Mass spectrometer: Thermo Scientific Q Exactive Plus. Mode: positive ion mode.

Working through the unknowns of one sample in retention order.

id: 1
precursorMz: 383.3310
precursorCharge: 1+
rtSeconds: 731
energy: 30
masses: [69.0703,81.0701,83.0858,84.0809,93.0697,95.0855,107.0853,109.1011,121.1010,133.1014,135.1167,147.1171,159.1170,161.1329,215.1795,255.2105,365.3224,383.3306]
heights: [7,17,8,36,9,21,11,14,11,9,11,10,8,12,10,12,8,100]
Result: Fragments with one fitting formula: 161.1329 C12H17+, 159.1170 C12H15+, 147.1171 C11H15+, 135.1167 C10H15+, 133.1014 C10H13+, 121.1010 C9H13+, 109.1011 C8H13+, 107.0853 C8H11+, 95.0855 C7H11+, 93.0697 C7H9+, 84.0809 C5H10N+, 83.0858 C6H11+, 81.0701 C6H9+, 69.0703 C5H9+.

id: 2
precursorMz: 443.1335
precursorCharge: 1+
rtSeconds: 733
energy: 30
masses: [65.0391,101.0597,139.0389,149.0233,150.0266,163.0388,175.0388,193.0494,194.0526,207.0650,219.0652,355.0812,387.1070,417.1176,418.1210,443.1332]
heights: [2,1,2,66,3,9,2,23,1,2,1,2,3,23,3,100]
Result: C23H23O9+; most likely C23H24O10 as [M+H-H2O]+. No structure assigned. Class: Carboxylic acids and derivatives. Another ion of the same compound would help confirm this.
Peak assignments: m/z 149.0233 C8H5O3+; m/z 163.0388 C9H7O3+; m/z 193.0494 C10H9O4+; m/z 387.1070 C20H19O8+ (C3H4O lost); m/z 417.1176 C21H21O9+ (C2H2 lost); m/z 443.1332 C23H23O9+ (precursor)

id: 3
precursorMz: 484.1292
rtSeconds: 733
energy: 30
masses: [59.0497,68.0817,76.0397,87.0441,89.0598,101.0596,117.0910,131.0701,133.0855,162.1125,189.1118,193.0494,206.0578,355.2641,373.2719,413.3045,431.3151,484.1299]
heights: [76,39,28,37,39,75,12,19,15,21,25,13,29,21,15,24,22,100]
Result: Fragments with one fitting formula: 162.1125 C7H16NO3+, 131.0701 C6H11O3+, 117.0910 C6H13O2+, 101.0596 C5H9O2+, 89.0598 C4H9O2+, 87.0441 C4H7O2+, 76.0397 C2H6NO2+, 59.0497 C3H7O+.

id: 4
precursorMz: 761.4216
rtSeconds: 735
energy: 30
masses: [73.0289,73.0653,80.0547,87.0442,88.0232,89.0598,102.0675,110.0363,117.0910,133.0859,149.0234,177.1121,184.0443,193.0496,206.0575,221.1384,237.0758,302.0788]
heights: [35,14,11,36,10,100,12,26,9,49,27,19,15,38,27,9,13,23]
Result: Fragments with one fitting formula: 133.0859 C6H13O3+, 117.0910 C6H13O2+, 89.0598 C4H9O2+, 87.0442 C4H7O2+, 73.0653 C4H9O+, 73.0289 C3H5O2+. The spectrum may be mixed.

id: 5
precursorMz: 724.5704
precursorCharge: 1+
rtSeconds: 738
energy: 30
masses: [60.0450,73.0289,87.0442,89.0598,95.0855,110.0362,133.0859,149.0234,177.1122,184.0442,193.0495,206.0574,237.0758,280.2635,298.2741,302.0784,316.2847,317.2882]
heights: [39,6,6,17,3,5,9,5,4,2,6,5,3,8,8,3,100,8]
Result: Candidate ion formulas, none certain: C42H78NO8+ (score 0.77, explains 92%). If right, neutral C42H77NO8, [M+H]+. Assuming C42H78NO8+: peaks explained: 316.2847 C18H38NO3+, 298.2741 C18H36NO2+, 280.2635 C18H34NO+, 193.0495 C10H9O4+, 149.0234 C8H5O3+, 87.0442 C4H7O2+, 73.0289 C3H5O2+, 60.0450 C2H6NO+.

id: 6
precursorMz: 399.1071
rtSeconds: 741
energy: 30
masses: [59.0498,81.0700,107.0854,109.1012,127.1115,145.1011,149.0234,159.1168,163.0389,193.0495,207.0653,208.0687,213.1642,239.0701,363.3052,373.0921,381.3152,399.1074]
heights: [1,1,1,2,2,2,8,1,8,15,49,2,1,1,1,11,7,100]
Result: Candidate ion formulas, none certain: C21H19O8+ (score 0.83, explains 81%). Assuming C21H19O8+: assigned ions: 373.0921 C19H17O8+, 207.0653 C11H11O4+, 193.0495 C10H9O4+, 163.0389 C9H7O3+, 149.0234 C8H5O3+.

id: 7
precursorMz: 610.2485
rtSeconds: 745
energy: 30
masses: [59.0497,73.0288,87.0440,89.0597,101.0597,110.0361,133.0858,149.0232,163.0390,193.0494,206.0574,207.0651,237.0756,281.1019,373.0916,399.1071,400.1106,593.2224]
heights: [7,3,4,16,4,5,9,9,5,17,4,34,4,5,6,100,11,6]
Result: Fragments with one fitting formula: 133.0858 C6H13O3+, 89.0597 C4H9O2+, 59.0497 C3H7O+.

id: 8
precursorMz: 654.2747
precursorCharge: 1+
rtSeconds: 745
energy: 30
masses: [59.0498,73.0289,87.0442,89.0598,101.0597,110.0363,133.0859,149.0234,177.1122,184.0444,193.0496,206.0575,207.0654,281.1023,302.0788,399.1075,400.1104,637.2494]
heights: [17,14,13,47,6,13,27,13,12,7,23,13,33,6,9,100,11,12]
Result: Precursor loses NH3 to 637.2494. Fragments with one fitting formula: 133.0859 C6H13O3+, 101.0597 C5H9O2+, 89.0598 C4H9O2+, 87.0442 C4H7O2+, 73.0289 C3H5O2+, 59.0498 C3H7O+.

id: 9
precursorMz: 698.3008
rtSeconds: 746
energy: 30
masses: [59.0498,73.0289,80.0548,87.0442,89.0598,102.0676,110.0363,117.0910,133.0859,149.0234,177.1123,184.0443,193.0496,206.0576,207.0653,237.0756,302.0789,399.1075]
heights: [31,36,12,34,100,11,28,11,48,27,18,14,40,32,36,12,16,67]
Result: Fragments with one fitting formula: 133.0859 C6H13O3+, 117.0910 C6H13O2+, 89.0598 C4H9O2+, 87.0442 C4H7O2+, 73.0289 C3H5O2+, 59.0498 C3H7O+.

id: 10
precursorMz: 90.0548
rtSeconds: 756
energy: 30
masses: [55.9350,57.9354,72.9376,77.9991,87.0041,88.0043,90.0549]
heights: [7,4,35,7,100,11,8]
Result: Ion formula C3H8NO2+; adduct and structure open. Some main peaks are unassigned, so the spectrum may be mixed.

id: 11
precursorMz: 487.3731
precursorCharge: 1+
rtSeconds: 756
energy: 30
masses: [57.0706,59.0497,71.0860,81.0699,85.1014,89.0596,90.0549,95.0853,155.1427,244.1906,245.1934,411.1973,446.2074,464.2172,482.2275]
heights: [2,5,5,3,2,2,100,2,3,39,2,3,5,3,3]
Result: Ion formula probably C26H51N2O6+. Another ion of the same compound would help confirm this.
Peak assignments: m/z 59.0497 C3H7O+; m/z 71.0860 C5H11+; m/z 90.0549 C3H8NO2+; m/z 244.1906 C13H26NO3+

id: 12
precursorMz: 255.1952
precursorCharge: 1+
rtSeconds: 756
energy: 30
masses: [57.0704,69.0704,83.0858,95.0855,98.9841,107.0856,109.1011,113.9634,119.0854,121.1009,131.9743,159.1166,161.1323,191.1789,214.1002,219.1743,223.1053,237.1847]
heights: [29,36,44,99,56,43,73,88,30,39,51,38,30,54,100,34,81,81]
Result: Ion formula C15H27O3+; adduct and structure open.
Peak assignments: m/z 57.0704 C4H9+; m/z 69.0704 C5H9+; m/z 83.0858 C6H11+; m/z 95.0855 C7H11+; m/z 107.0856 C8H11+; m/z 109.1011 C8H13+; m/z 119.0854 C9H11+; m/z 121.1009 C9H13+; m/z 159.1166 C12H15+ (C3H12O3 lost); m/z 161.1323 C12H17+ (C3H10O3 lost); m/z 191.1789 C14H23+ (CH2O2 + H2O lost); m/z 219.1743 C15H23O+ (2 H2O lost); m/z 237.1847 C15H25O2+ (H2O lost)
Candidates for C15H26O3 [M+H]+, with the chance of each: 6-Acetoxydihydrotheaspirane, CC(=O)OC1(C)CCCC(C)(C)C12CCC(C)O2, p=0.30; CC1CC(O)C2C1CC1C(O)CC2(C)OC1(C)C, p=0.04; something else, p=0.66

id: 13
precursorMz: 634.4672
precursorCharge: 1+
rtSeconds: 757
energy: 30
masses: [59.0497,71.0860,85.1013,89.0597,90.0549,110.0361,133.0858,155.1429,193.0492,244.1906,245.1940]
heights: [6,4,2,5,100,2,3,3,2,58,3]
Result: Candidate ion formulas, none certain: C37H64NO7+ (score 0.88, explains 94%). Assuming C37H64NO7+: fragments: 244.1906 C13H26NO3+, 90.0549 C3H8NO2+, 59.0497 C3H7O+.

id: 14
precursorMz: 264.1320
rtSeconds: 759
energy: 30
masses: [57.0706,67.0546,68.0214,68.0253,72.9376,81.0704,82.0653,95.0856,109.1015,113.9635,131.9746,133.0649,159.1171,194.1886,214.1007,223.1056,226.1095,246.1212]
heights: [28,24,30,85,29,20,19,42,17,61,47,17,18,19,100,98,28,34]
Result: Precursor loses H2O to 246.1212. Fragments with one fitting formula: 109.1015 C8H13+, 95.0856 C7H11+, 82.0653 C5H8N+, 81.0704 C6H9+, 67.0546 C5H7+, 57.0706 C4H9+.

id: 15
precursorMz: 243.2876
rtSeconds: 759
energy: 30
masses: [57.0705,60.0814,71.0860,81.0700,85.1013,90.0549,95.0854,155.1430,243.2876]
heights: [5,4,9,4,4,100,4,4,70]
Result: Ion formula C16H36N+; adduct and structure open. What was isolated is the M+1 isotope of that ion.

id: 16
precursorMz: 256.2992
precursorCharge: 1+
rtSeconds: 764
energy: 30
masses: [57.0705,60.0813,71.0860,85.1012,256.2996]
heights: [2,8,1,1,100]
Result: Tentatively Trimethyltetradecylammonium, CCCCCCCCCCCCCC[N+](C)(C)C or a related isomer (C17H38N, [M]+). Class: Organonitrogen compounds.
Peak assignments: m/z 57.0705 C4H9+; m/z 60.0813 C3H10N+; m/z 71.0860 C5H11+; m/z 85.1012 C6H13+; m/z 256.2996 C17H38N+ (precursor)
Candidates for C17H38N [M]+, with the chance of each: Trimethyltetradecylammonium, CCCCCCCCCCCCCC[N+](C)(C)C, p=0.63; something else, p=0.37

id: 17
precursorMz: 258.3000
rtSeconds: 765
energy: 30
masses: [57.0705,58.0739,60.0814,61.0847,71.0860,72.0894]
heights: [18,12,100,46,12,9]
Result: Fragments with one fitting formula: 57.0705 C4H9+. The spectrum may be mixed.

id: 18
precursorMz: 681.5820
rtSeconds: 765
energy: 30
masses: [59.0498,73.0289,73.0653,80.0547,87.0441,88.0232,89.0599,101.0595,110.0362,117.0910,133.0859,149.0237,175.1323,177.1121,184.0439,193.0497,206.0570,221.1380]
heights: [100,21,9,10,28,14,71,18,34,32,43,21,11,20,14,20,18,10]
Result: Fragments with one fitting formula: 133.0859 C6H13O3+, 117.0910 C6H13O2+, 101.0595 C5H9O2+, 89.0599 C4H9O2+, 87.0441 C4H7O2+, 73.0653 C4H9O+, 73.0289 C3H5O2+, 59.0498 C3H7O+.

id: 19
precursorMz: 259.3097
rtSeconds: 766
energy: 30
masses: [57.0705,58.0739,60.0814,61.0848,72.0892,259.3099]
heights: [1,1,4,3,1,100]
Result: Fragments with one fitting formula: 60.0814 C3H10N+, 57.0705 C4H9+.

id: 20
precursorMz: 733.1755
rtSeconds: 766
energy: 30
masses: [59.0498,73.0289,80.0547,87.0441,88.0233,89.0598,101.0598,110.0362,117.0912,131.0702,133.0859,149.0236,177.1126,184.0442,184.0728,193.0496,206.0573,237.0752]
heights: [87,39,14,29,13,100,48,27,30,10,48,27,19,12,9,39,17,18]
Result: Candidate ion formulas, none certain: C37H33O16+ (score 0.78, explains 87%). If right, neutral C37H32O16, [M+H]+. Assuming C37H33O16+: fragments: 237.0752 C12H13O5+, 193.0496 C10H9O4+, 177.1126 C8H17O4+, 149.0236 C8H5O3+, 133.0859 C6H13O3+, 131.0702 C6H11O3+, 117.0912 C6H13O2+, 101.0598 C5H9O2+, 89.0598 C4H9O2+, 87.0441 C4H7O2+, 73.0289 C3H5O2+, 59.0498 C3H7O+.

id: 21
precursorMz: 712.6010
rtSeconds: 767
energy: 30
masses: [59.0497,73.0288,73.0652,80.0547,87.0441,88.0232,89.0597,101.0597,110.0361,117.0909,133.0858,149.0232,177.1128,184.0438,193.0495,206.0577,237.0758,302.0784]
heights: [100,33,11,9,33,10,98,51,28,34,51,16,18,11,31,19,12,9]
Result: Fragments with one fitting formula: 133.0858 C6H13O3+, 117.0909 C6H13O2+, 101.0597 C5H9O2+, 89.0597 C4H9O2+, 87.0441 C4H7O2+, 73.0652 C4H9O+, 73.0288 C3H5O2+, 59.0497 C3H7O+.

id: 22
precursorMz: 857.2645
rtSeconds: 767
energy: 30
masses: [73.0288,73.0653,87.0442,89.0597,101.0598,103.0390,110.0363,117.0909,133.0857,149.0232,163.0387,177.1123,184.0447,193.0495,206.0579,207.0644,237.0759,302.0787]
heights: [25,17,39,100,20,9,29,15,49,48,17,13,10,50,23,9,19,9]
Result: Fragments with one fitting formula: 133.0857 C6H13O3+, 117.0909 C6H13O2+, 103.0390 C4H7O3+, 101.0598 C5H9O2+, 89.0597 C4H9O2+, 87.0442 C4H7O2+, 73.0653 C4H9O+, 73.0288 C3H5O2+.

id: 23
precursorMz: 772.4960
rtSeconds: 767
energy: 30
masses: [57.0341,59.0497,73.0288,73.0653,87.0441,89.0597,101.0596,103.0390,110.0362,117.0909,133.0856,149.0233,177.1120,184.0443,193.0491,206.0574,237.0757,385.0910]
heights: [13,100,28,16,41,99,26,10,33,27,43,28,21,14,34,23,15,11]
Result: Fragments with one fitting formula: 117.0909 C6H13O2+, 103.0390 C4H7O3+, 101.0596 C5H9O2+, 89.0597 C4H9O2+, 87.0441 C4H7O2+, 73.0653 C4H9O+, 73.0288 C3H5O2+, 59.0497 C3H7O+, 57.0341 C3H5O+.

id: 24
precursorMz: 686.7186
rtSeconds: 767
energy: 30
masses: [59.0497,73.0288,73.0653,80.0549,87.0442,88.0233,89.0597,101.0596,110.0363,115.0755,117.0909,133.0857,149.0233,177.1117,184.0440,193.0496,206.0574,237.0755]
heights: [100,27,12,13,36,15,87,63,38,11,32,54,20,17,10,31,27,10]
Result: Fragments with one fitting formula: 133.0857 C6H13O3+, 117.0909 C6H13O2+, 115.0755 C6H11O2+, 101.0596 C5H9O2+, 89.0597 C4H9O2+, 87.0442 C4H7O2+, 73.0653 C4H9O+, 73.0288 C3H5O2+, 59.0497 C3H7O+.

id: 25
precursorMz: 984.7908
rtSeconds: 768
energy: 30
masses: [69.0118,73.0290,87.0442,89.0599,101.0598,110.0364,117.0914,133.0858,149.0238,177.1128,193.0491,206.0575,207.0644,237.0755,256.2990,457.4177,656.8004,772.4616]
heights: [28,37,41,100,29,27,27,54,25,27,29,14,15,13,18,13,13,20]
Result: Fragments with one fitting formula: 133.0858 C6H13O3+, 117.0914 C6H13O2+, 101.0598 C5H9O2+, 89.0599 C4H9O2+, 87.0442 C4H7O2+, 73.0290 C3H5O2+.
